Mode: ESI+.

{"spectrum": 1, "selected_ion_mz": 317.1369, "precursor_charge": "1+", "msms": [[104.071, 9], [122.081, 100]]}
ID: By mass alone: 122.081 C4H12NO3+, 104.071 C4H10NO2+. Candidate ion formulas, none certain: C12H22N4O4P+ (score 0.10, explains 71%). Eluted at 16.8 min.

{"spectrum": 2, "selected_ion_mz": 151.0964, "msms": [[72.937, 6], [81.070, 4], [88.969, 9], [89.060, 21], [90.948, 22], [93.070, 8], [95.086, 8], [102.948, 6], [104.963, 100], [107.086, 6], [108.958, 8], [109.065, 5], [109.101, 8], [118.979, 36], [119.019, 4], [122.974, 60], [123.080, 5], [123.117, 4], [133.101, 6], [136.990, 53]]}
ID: Likely formula C6H14O4 ([M+H]+, ion C6H15O4+). Some main peaks are unassigned, so the spectrum may be mixed. Eluted at 16.9 min.

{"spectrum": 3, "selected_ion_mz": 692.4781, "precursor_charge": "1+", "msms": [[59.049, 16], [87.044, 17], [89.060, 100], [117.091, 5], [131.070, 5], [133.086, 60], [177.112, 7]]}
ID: Ion formula probably C32H70NO14+. Likely class: Organooxygen compounds. Eluted at 16.9 min.
Fragment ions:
- 59.049 C3H7O+
- 87.044 C4H7O2+
- 89.060 C4H9O2+
- 117.091 C6H13O2+
- 131.070 C6H11O3+
- 133.086 C6H13O3+
- 177.112 C8H17O4+
Structure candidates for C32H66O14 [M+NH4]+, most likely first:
- 10% CC(CO)OCC(C)OCC(C)OCC(C)OCC(C)OCC(C)OCCOCCOCCOCCOCCOCCOCCO (in silico)
- 90% something else

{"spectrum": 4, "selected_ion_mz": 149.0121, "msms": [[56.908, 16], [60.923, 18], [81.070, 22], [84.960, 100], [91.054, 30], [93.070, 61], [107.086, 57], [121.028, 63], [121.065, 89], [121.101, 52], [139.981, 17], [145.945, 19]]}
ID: Unassigned. Eluted at 16.9 min.

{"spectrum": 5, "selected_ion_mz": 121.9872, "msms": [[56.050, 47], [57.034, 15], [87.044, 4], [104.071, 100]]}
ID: No annotation. Eluted at 17.0 min.

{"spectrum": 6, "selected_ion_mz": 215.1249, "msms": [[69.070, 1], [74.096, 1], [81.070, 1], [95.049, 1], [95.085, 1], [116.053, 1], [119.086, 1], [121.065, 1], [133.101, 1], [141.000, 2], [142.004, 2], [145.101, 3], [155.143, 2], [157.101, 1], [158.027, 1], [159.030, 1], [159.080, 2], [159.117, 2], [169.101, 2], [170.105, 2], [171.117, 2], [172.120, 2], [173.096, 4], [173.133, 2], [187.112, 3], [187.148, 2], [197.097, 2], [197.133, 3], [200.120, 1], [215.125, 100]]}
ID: Ion formula probably C14H16NO+. What was isolated is the M+1 isotope of that ion. Eluted at 17.0 min.

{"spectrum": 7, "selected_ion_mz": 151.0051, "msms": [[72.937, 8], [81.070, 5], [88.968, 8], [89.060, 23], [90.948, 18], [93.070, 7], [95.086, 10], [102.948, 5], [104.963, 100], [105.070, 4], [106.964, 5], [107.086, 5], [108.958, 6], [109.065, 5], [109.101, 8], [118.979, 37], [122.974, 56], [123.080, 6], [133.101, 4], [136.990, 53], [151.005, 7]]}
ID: Reads as inorganic or metal-containing ion. Eluted at 17.0 min.

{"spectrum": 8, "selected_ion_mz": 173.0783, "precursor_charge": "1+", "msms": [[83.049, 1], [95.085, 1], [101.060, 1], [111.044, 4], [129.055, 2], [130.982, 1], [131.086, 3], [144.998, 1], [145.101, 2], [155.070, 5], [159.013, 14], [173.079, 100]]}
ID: Ion formula probably C6H14NaO4+. This ion alone may not settle the call. Eluted at 17.0 min.

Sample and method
MS platform: Q Exactive HF
Study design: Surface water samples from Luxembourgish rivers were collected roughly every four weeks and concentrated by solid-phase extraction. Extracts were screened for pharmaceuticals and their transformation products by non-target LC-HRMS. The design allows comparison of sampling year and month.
Sample metadata: setting: river, Luxembourg monitoring; method: LC-HRMS Q Exactive HF, positive mode; material: river surface water; extract: solid-phase extraction (HLB disk), acetonitrile/water 10:90
Dataset: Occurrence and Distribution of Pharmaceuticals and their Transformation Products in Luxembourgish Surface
